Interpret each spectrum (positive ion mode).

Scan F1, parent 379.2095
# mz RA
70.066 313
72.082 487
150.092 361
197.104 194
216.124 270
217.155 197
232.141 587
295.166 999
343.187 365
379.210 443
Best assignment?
Tentatively Arg-Gly-Phe, NC(N)=NCCCC(N)C(=O)NCC(=O)NC(Cc1ccccc1)C(=O)O or a related isomer (C17H26N6O4, [M+H]+). Class: Polypeptides. A better scan would help confirm this. Estimated probability 0.57. RT 58 s.
Fragment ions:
  m/z 70.066 C4H8N+
  m/z 72.082 C4H10N+
  m/z 150.092 C9H12NO+
  m/z 197.104 C8H13N4O2+
  m/z 216.124 C10H18NO4+
  m/z 217.155 C10H21N2O3+
  m/z 232.141 C8H18N5O3+
  m/z 295.166 C15H23N2O4+ (loss of C2H4N4)
  m/z 379.210 C17H27N6O4+ precursor
Candidates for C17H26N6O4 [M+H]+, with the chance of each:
  Arg-Gly-Phe, NC(N)=NCCCC(N)C(=O)NCC(=O)NC(Cc1ccccc1)C(=O)O (57%)
  something else (43%)

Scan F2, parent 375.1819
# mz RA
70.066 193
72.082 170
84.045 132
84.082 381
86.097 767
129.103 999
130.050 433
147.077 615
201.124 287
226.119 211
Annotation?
By mass alone: 147.077 C5H11N2O3+, 130.050 C5H8NO3+, 129.103 C6H13N2O+, 86.097 C5H12N+, 84.082 C5H10N+, 84.045 C4H6NO+, 72.082 C4H10N+, 70.066 C4H8N+. Commonly read as 86.097 (leucine or isoleucine immonium), 84.082 (lysine or pipecolate immonium), 70.066 (proline immonium), though other structures fit. RT 60 s.

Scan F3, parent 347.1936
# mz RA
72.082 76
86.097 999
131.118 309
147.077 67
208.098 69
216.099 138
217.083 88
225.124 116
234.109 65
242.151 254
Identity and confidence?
Tentatively Ile-Gln-Ser, CCC(C)C(N)C(=O)NC(CCC(N)=O)C(=O)NC(CO)C(=O)O or a related isomer (C14H26N4O6, [M+H]+). Estimated probability 0.51. RT 53 s.
Fragment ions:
  m/z 72.082 C4H10N+
  m/z 86.097 C5H12N+
  m/z 131.118 C6H15N2O+
  m/z 147.077 C5H11N2O3+
  m/z 208.098 C11H14NO3+
  m/z 216.099 C8H14N3O4+
  m/z 217.083 C8H13N2O5+
  m/z 225.124 C11H17N2O3+
  m/z 234.109 C8H16N3O5+
  m/z 242.151 C11H20N3O3+
Candidates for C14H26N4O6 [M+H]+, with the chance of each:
  Ile-Gln-Ser, CCC(C)C(N)C(=O)NC(CCC(N)=O)C(=O)NC(CO)C(=O)O (20%)
  Leu-Gln-Ser, CC(C)CC(N)C(=O)NC(CCC(N)=O)C(=O)NC(CO)C(=O)O (12%)
  something else (68%)

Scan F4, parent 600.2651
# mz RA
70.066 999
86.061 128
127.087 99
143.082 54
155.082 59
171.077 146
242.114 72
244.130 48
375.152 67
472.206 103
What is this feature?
By mass alone: 171.077 C7H11N2O3+, 155.082 C7H11N2O2+, 143.082 C6H11N2O2+, 127.087 C6H11N2O+, 86.061 C4H8NO+, 70.066 C4H8N+. Commonly read as 70.066 (proline immonium), though other structures fit. Ranked ion formulas (unconfirmed): C23H42N3O15+, score 0.08. RT 62 s.

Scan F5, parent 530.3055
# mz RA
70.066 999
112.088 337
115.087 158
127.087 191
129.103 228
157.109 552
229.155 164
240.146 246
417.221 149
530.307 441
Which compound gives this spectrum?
By mass alone: 157.109 C6H13N4O+, 129.103 C6H13N2O+, 127.087 C6H11N2O+, 115.087 C5H11N2O+, 112.088 C5H10N3+. Ranked ion formulas (unconfirmed): C20H44N5O11+, score 0.43. RT 56 s.

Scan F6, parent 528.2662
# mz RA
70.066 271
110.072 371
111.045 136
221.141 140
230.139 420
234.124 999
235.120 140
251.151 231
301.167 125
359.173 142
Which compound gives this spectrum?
Ion C23H38N5O9+, likely [M+H]+ of C23H37N5O9; structure open. Estimated probability 0.79. RT 59 s.
Fragment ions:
  m/z 70.066 C4H8N+
  m/z 110.072 C5H8N3+
  m/z 111.045 C6H7O2+
  m/z 221.141 C11H17N4O+
  m/z 230.139 C11H20NO4+
  m/z 234.124 C12H16N3O2+
  m/z 359.173 C17H27O8+
Candidates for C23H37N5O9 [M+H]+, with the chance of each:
  CC(C)CC(NCC(=O)C(O)C(O)C(O)CO)C(=O)NC(Cc1cnc[nH]1)C(=O)N1CCCC1C(=O)O (in silico) (17%)
  CCC(C)C(NCC(=O)C(O)C(O)C(O)CO)C(=O)NC(Cc1cnc[nH]1)C(=O)N1CCCC1C(=O)O (in silico) (3%)
  something else (80%)

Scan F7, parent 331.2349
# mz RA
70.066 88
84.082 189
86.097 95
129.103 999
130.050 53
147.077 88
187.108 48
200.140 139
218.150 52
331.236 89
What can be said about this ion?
Tentatively Lys-Ala-Leu, CC(C)CC(NC(=O)C(C)NC(=O)C(N)CCCCN)C(=O)O or a related isomer (C15H30N4O4, [M+H]+). Class: Polypeptides. Estimated probability 0.52. RT 52 s.
Fragment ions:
  m/z 70.066 C4H8N+
  m/z 84.082 C5H10N+
  m/z 86.097 C5H12N+
  m/z 129.103 C6H13N2O+
  m/z 130.050 C5H8NO3+
  m/z 147.077 C5H11N2O3+
  m/z 187.108 C8H15N2O3+
  m/z 200.140 C9H18N3O2+
  m/z 218.150 C9H20N3O3+
  m/z 331.236 C15H31N4O4+ precursor
Candidates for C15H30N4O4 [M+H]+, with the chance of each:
  Lys-Ala-Ile, CCC(C)C(NC(=O)C(C)NC(=O)C(N)CCCCN)C(=O)O (30%)
  Lys-Ala-Leu, CC(C)CC(NC(=O)C(C)NC(=O)C(N)CCCCN)C(=O)O (12%)
  Lys-Ile-Ala, CCC(C)C(NC(=O)C(N)CCCCN)C(=O)NC(C)C(=O)O (5%)
  something else (53%)

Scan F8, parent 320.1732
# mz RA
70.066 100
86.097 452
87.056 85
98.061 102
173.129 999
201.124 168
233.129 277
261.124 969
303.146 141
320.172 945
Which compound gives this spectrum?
[M+H]+ of C15H21N5O3; probably N=C(N)NCCCC1NC(=O)C(Cc2ccc(O)cc2)NC1=O or a near isomer. Estimated probability 0.71. RT 57 s.
Fragment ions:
  m/z 70.066 C4H8N+
  m/z 86.097 C5H12N+
  m/z 87.056 C3H7N2O+
  m/z 98.061 C5H8NO+
  m/z 173.129 C8H17N2O2+
  m/z 201.124 C9H17N2O3+
  m/z 233.129 C13H17N2O2+ (loss of C2H5N3O)
  m/z 261.124 C14H17N2O3+ (loss of CH5N3)
  m/z 303.146 C15H19N4O3+ (loss of NH3)
  m/z 320.172 C15H22N5O3+ precursor
Candidates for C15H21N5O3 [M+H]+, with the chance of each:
  N=C(N)NCCCC1NC(=O)C(Cc2ccc(O)cc2)NC1=O (71%)
  something else (29%)

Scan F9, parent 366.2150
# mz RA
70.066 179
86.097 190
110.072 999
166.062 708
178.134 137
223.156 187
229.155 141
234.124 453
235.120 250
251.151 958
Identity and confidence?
Tentatively CC(C)CC(N)C(=O)NC(Cc1cnc[nH]1)C(=O)N1CCCC1C(=O)O or a related isomer (C17H27N5O4, [M+H]+). Estimated probability 0.53. RT 53 s.
Fragment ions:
  m/z 70.066 C4H8N+
  m/z 86.097 C5H12N+
  m/z 110.072 C5H8N3+
  m/z 166.062 C7H8N3O2+
  m/z 178.134 C10H16N3+
  m/z 223.156 C11H19N4O+
  m/z 229.155 C11H21N2O3+
  m/z 234.124 C12H16N3O2+
  m/z 235.120 C11H15N4O2+
  m/z 251.151 C12H19N4O2+
Candidates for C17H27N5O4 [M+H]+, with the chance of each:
  CC(C)CC(N)C(=O)NC(Cc1cnc[nH]1)C(=O)N1CCCC1C(=O)O (39%)
  CCC(C)C(N)C(=O)NC(Cc1cnc[nH]1)C(=O)N1CCCC1C(=O)O (17%)
  something else (44%)

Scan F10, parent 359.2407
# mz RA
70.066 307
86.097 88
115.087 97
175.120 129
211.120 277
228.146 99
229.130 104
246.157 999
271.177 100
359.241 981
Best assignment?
Tentatively alanylisoleucylarginine, CCC(C)C(NC(=O)C(C)N)C(=O)NC(CCCN=C(N)N)C(=O)O or a related isomer (C15H30N6O4, [M+H]+). Estimated probability 0.51. RT 52 s.
Fragment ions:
  m/z 70.066 C4H8N+
  m/z 86.097 C5H12N+
  m/z 115.087 C5H11N2O+
  m/z 175.120 C6H15N4O2+
  m/z 211.120 C9H15N4O2+
  m/z 228.146 C9H18N5O2+
  m/z 229.130 C9H17N4O3+
  m/z 246.157 C9H20N5O3+
  m/z 271.177 C12H23N4O3+ (loss of C3H8N2O)
  m/z 359.241 C15H31N6O4+ precursor

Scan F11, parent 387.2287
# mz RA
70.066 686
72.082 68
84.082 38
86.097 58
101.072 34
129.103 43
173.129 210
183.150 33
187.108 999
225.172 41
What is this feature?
Ranked ion formulas (unconfirmed): C22H31N2O4+, score 0.61. If right, neutral C22H30N2O4, [M+H]+. Assuming C22H31N2O4+: fragments: 187.108 C8H15N2O3+, 173.129 C8H17N2O2+, 129.103 C6H13N2O+, 86.097 C5H12N+, 72.082 C4H10N+, 70.066 C4H8N+. RT 61 s.

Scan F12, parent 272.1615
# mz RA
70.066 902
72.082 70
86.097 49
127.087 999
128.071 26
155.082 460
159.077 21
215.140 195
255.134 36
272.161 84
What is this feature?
Tentatively Gly-Pro-Val, CC(C)C(NC(=O)C1CCCN1C(=O)CN)C(=O)O or a related isomer (C12H21N3O4, [M+H]+). Class: Polypeptides. Estimated probability 0.58. RT 59 s.
Fragment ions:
  m/z 70.066 C4H8N+
  m/z 72.082 C4H10N+
  m/z 86.097 C5H12N+
  m/z 127.087 C6H11N2O+
  m/z 155.082 C7H11N2O2+
  m/z 215.140 C10H19N2O3+ (loss of C2H3NO)
  m/z 272.161 C12H22N3O4+ precursor
Candidates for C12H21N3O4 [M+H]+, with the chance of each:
  Gly-Pro-Val, CC(C)C(NC(=O)C1CCCN1C(=O)CN)C(=O)O (58%)
  something else (42%)

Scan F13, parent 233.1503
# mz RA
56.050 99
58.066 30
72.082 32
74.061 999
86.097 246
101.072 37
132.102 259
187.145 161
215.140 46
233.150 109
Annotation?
Ion C10H21N2O4+, likely [M+H]+ of C10H20N2O4; structure open. Class: Carboxylic acids and derivatives. Estimated probability 0.99. RT 59 s.
Fragment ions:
  m/z 56.050 C3H6N+
  m/z 74.061 C3H8NO+
  m/z 86.097 C5H12N+
  m/z 132.102 C6H14NO2+
  m/z 187.145 C9H19N2O2+ (loss of CH2O2)
  m/z 215.140 C10H19N2O3+ (loss of H2O)
  m/z 233.150 C10H21N2O4+ precursor
Candidates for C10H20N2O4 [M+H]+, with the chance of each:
  Threonylleucine, CC(C)CC(NC(=O)C(N)C(C)O)C(=O)O (30%)
  Thr-Ile, CCC(C)C(NC(=O)C(N)C(C)O)C(=O)O (10%)
  something else (60%)

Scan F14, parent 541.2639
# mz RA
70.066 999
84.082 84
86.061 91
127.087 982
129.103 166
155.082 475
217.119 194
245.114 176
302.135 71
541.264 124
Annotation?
Best ion formula, uncertain: C23H37N6O9+. Estimated probability 0.54. RT 62 s.
Fragment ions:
  m/z 70.066 C4H8N+
  m/z 84.082 C5H10N+
  m/z 86.061 C4H8NO+
  m/z 127.087 C6H11N2O+
  m/z 129.103 C6H13N2O+
  m/z 155.082 C7H11N2O2+
  m/z 217.119 C9H17N2O4+
  m/z 245.114 C10H17N2O5+
  m/z 302.135 C12H20N3O6+
  m/z 541.264 C23H37N6O9+ precursor

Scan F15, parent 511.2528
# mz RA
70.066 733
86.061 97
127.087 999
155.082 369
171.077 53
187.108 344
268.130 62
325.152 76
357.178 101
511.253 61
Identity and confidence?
Tentatively CC(NC(=O)C1CCCN1C(=O)CNC(=O)C1CC(O)CN1C(=O)C1CCCN1C(=O)CN)C(=O)O or a related isomer (C22H34N6O8, [M+H]+). Estimated probability 0.65. RT 63 s.
Fragment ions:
  m/z 70.066 C4H8N+
  m/z 86.061 C4H8NO+
  m/z 127.087 C6H11N2O+
  m/z 155.082 C7H11N2O2+
  m/z 171.077 C7H11N2O3+
  m/z 187.108 C8H15N2O3+
  m/z 268.130 C12H18N3O4+
  m/z 325.152 C14H21N4O5+
  m/z 357.178 C15H25N4O6+
  m/z 511.253 C22H35N6O8+ precursor
Candidates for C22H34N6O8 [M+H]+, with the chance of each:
  CC(NC(=O)C1CCCN1C(=O)CNC(=O)C1CC(O)CN1C(=O)C1CCCN1C(=O)CN)C(=O)O (65%)
  something else (35%)

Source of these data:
MS platform: Q Exactive
Sample: treatment: chemical mixture added; run type: medium control; time: 6 h; extract: methanol-water 1:1; method: C18 reverse phase, positive ESI, Q Exactive
Data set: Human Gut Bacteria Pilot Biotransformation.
Tags: biotransformation, hamburger
Repository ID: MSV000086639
